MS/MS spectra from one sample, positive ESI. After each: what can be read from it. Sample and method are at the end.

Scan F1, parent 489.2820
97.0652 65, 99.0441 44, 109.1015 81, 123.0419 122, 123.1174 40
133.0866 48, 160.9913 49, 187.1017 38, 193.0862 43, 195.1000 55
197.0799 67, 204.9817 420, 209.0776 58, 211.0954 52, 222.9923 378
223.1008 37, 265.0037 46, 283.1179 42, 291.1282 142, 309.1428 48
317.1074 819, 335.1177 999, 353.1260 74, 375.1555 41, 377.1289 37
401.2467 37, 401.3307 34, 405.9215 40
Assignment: Best ion formula, uncertain: C26H42NaO7+. This scan alone may not settle the call. Much of the strong signal is not assigned to this ion. Eluted at 680 s.

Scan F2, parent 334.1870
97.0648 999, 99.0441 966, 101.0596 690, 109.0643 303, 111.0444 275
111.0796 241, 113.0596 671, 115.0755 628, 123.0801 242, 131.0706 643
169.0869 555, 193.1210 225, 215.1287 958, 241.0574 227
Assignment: Best ion formula, uncertain: C15H28NO7+. This spectrum alone may not be enough to confirm it. Eluted at 671 s.
Annotated peaks: m/z 215.1287 C11H19O4+ (loss of C4H9NO3); m/z 169.0869 C9H13O3+ (loss of C6H15NO4); m/z 131.0706 C6H11O3+; m/z 123.0801 C8H11O+; m/z 115.0755 C6H11O2+; m/z 113.0596 C6H9O2+; m/z 111.0444 C6H7O2+; m/z 109.0643 C7H9O+; m/z 101.0596 C5H9O2+; m/z 99.0441 C5H7O2+; m/z 97.0648 C6H9O+

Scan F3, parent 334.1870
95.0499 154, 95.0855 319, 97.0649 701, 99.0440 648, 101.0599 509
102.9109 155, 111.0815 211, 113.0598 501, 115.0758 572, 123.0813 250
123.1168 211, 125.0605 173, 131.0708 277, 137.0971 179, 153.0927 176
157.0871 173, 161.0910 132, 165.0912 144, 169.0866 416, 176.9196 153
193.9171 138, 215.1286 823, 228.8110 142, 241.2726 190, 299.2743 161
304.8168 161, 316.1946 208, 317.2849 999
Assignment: Best ion formula, uncertain: C15H28NO7+. This spectrum alone may not be enough to confirm it. Eluted at 635 s.
Annotated peaks: m/z 215.1286 C11H19O4+ (loss of C4H9NO3); m/z 169.0866 C9H13O3+ (loss of C6H15NO4); m/z 165.0912 C10H13O2+ (loss of C5H15NO5); m/z 157.0871 C8H13O3+ (loss of C7H15NO4); m/z 137.0971 C9H13O+ (loss of C6H15NO6); m/z 131.0708 C6H11O3+; m/z 125.0605 C7H9O2+; m/z 123.1168 C9H15+; m/z 123.0813 C8H11O+; m/z 115.0758 C6H11O2+; m/z 113.0598 C6H9O2+; m/z 111.0815 C7H11O+; m/z 101.0599 C5H9O2+; m/z 99.0440 C5H7O2+; m/z 97.0649 C6H9O+; m/z 95.0855 C7H11+; m/z 95.0499 C6H7O+

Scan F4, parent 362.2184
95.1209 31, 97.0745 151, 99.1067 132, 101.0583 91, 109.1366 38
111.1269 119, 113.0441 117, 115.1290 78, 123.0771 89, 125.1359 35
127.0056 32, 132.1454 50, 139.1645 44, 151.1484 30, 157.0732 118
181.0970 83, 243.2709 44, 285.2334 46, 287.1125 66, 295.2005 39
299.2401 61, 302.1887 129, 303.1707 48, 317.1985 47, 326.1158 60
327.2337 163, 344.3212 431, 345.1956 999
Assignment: Best ion formula, uncertain: C17H32NO7+. This scan alone may not settle the call. Eluted at 678 s.

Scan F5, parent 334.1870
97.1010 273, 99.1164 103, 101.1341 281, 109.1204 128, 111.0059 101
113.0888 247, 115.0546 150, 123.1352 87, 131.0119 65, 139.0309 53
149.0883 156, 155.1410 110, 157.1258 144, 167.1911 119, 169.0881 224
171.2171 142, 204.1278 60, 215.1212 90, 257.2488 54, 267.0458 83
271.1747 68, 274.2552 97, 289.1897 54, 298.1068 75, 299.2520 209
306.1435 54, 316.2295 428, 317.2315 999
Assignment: Small ions: 115.0546 C9H7+, 99.1164 C7H15+, 97.1010 C7H13+. No confident formula. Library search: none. Eluted at 672 s.

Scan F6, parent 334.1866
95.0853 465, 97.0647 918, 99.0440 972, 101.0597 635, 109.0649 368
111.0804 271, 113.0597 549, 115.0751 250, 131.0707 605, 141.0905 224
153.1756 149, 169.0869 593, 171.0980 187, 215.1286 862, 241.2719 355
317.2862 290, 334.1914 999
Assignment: Best ion formula, uncertain: C15H28NO7+. This spectrum alone may not be enough to confirm it. Eluted at 655 s.
Annotated peaks: m/z 215.1286 C11H19O4+ (loss of C4H9NO3); m/z 169.0869 C9H13O3+ (loss of C6H15NO4); m/z 141.0905 C8H13O2+ (loss of C7H15NO5); m/z 131.0707 C6H11O3+; m/z 115.0751 C6H11O2+; m/z 113.0597 C6H9O2+; m/z 111.0804 C7H11O+; m/z 109.0649 C7H9O+; m/z 101.0597 C5H9O2+; m/z 99.0440 C5H7O2+; m/z 97.0647 C6H9O+; m/z 95.0853 C7H11+

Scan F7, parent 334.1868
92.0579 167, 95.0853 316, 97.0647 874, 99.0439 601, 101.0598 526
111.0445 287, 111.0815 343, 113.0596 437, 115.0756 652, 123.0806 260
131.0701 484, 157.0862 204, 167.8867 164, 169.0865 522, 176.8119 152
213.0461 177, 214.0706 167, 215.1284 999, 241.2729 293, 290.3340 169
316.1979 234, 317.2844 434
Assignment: Best ion formula, uncertain: C15H28NO7+. This spectrum alone may not be enough to confirm it. Eluted at 647 s.
Annotated peaks: m/z 215.1284 C11H19O4+ (loss of C4H9NO3); m/z 169.0865 C9H13O3+ (loss of C6H15NO4); m/z 157.0862 C8H13O3+ (loss of C7H15NO4); m/z 131.0701 C6H11O3+; m/z 123.0806 C8H11O+; m/z 115.0756 C6H11O2+; m/z 113.0596 C6H9O2+; m/z 111.0815 C7H11O+; m/z 111.0445 C6H7O2+; m/z 101.0598 C5H9O2+; m/z 99.0439 C5H7O2+; m/z 97.0647 C6H9O+; m/z 95.0853 C7H11+

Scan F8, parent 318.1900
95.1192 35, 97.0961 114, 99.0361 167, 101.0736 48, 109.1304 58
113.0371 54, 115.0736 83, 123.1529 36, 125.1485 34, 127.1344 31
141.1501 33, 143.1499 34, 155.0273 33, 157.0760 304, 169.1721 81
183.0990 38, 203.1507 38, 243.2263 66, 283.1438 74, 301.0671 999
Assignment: Composition C15H28NO6+; not identified further. This scan alone may not settle the call. Much of the strong signal is not assigned to this ion. Eluted at 656 s.

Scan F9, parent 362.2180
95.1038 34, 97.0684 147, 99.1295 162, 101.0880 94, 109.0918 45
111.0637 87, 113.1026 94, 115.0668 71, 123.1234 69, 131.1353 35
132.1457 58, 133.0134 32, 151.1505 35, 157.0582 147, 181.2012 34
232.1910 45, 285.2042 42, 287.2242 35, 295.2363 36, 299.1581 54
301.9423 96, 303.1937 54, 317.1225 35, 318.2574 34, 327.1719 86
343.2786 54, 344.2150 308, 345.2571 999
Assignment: Composition C17H32NO7+; not identified further. This scan alone may not settle the call. Much of the strong signal is not assigned to this ion. Eluted at 651 s.

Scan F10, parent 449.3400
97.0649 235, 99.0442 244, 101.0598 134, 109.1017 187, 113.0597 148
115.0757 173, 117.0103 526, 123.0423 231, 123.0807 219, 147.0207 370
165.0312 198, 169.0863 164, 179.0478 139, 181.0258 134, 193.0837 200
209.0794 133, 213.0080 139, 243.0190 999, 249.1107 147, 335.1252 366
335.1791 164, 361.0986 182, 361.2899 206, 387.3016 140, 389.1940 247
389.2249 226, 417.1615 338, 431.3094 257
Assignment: Best ion formula, uncertain: C26H45N2O4+. This scan alone may not settle the call. Eluted at 679 s.

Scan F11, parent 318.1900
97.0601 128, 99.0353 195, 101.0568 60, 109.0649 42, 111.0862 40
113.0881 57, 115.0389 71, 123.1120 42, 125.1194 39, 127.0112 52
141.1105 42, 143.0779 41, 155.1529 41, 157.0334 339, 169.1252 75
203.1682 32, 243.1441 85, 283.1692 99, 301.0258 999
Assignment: Composition C15H28NO6+; not identified further. This scan alone may not settle the call. Much of the strong signal is not assigned to this ion. Eluted at 674 s.

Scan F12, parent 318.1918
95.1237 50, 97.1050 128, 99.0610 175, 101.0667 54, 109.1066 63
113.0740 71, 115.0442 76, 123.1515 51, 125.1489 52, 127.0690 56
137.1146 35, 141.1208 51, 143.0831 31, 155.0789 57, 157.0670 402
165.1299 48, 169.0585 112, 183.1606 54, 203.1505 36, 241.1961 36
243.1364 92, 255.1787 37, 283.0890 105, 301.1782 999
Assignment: Composition C15H28NO6+; not identified further. This scan alone may not settle the call. Much of the strong signal is not assigned to this ion. Eluted at 665 s.

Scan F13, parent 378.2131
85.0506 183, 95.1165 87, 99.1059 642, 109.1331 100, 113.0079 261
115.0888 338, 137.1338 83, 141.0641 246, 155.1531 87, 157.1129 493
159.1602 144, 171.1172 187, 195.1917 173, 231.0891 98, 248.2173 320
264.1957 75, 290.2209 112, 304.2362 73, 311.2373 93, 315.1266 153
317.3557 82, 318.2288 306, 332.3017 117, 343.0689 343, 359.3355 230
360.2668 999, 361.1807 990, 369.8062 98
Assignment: Small ions: 171.1172 C13H15+, 159.1602 C7H19N4+. No confident formula. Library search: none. Eluted at 659 s.

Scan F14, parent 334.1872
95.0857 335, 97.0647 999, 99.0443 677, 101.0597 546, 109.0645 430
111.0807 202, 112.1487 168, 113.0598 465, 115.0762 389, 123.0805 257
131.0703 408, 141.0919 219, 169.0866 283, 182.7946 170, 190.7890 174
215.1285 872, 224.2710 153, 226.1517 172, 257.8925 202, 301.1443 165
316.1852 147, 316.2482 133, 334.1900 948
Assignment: Best ion formula, uncertain: C15H28NO7+. This spectrum alone may not be enough to confirm it. Eluted at 664 s.
Annotated peaks: m/z 334.1900 C15H28NO7+ (precursor); m/z 215.1285 C11H19O4+ (loss of C4H9NO3); m/z 169.0866 C9H13O3+ (loss of C6H15NO4); m/z 141.0919 C8H13O2+ (loss of C7H15NO5); m/z 131.0703 C6H11O3+; m/z 123.0805 C8H11O+; m/z 115.0762 C6H11O2+; m/z 113.0598 C6H9O2+; m/z 111.0807 C7H11O+; m/z 109.0645 C7H9O+; m/z 101.0597 C5H9O2+; m/z 99.0443 C5H7O2+; m/z 97.0647 C6H9O+; m/z 95.0857 C7H11+

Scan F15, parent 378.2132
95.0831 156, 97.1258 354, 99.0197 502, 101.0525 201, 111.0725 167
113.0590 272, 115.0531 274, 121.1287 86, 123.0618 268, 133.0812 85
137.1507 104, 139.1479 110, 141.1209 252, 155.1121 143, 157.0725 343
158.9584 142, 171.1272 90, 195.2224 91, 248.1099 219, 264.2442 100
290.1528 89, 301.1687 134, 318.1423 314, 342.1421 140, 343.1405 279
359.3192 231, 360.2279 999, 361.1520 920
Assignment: Small ions: 139.1479 C10H19+, 99.0197 C3H3N2O2+. No confident formula. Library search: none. Eluted at 650 s.

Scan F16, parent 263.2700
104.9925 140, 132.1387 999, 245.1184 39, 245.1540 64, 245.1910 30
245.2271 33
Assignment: Best ion formula, uncertain: C14H35N2O2+. Eluted at 661 s.
Annotated peaks: m/z 132.1387 C7H18NO+ (loss of C7H17NO)

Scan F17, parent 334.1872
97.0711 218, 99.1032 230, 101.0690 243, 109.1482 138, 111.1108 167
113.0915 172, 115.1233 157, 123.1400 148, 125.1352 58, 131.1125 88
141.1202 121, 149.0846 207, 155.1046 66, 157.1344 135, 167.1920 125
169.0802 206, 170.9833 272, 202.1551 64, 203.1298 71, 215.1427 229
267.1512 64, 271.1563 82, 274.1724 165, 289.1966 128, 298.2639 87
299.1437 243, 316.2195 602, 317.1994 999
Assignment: Small ions: 157.1344 C8H17N2O+, 115.1233 C6H15N2+. No confident formula. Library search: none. Eluted at 664 s.

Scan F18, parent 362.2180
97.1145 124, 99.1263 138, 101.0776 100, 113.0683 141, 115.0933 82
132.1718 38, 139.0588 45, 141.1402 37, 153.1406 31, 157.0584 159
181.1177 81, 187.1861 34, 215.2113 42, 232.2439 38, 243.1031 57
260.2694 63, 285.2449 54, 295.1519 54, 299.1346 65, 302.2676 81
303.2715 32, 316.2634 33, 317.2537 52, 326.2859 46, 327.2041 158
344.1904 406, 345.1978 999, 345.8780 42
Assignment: Best ion formula, uncertain: C17H32NO7+. This scan alone may not settle the call. Eluted at 669 s.

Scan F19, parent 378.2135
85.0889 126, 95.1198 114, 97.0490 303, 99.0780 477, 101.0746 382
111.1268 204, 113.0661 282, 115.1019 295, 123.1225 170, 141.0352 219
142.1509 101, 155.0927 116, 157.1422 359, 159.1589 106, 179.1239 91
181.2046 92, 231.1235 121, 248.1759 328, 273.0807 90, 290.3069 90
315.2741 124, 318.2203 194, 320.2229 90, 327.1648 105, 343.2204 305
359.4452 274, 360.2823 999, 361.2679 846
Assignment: Small ions: 155.0927 C6H11N4O+. No confident formula. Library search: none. Eluted at 668 s.

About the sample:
Source: Homo sapiens
Acquired on: LTQ Velos ETD
Clinical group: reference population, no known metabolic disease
Material: blood plasma
Method: LC-MS/MS lipidomics positive mode
Dataset: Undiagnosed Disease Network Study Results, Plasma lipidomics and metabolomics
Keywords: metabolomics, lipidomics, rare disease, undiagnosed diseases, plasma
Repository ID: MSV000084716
